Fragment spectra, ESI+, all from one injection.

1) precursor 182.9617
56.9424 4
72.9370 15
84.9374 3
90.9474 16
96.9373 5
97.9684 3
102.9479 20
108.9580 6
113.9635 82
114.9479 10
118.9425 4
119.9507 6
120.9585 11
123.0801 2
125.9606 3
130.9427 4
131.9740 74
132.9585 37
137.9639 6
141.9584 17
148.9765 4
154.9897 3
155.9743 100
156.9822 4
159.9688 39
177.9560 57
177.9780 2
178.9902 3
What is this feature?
Likely inorganic or metal-containing ion. Confidence 0.80. Observed at 49 s.

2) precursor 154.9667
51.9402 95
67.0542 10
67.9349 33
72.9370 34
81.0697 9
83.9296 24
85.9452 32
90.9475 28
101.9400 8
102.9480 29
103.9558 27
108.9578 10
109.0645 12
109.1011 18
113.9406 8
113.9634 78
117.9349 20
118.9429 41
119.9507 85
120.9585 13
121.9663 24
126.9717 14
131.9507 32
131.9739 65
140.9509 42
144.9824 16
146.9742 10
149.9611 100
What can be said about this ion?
Likely inorganic or metal-containing ion. Confidence 0.80. Observed at 49 s.

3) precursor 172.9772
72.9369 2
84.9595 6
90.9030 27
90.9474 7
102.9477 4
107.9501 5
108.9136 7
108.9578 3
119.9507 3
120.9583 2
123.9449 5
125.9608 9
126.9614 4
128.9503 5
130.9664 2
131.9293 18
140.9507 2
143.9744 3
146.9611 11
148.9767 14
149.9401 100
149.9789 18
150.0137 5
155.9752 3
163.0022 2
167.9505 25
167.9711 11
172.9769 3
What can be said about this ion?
Likely inorganic or metal-containing ion. Confidence 0.80. Observed at 49 s.

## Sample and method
Source given for the study: environmental samples
Preparation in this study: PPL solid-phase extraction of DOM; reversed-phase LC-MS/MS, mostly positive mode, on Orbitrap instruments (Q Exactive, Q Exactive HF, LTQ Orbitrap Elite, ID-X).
Study design: Interlaboratory comparison of LC-MS/MS analysis of marine dissolved organic matter (PPL solid-phase extracted) and algae extracts. Several labs analysed the same sample set: seawater DOM (M), algae extract (A) and algae-DOM mixtures (A5M, A15M, A45M).
Material: algae extract
Method: laboratory 16
Extract: PPL solid-phase extraction
Title: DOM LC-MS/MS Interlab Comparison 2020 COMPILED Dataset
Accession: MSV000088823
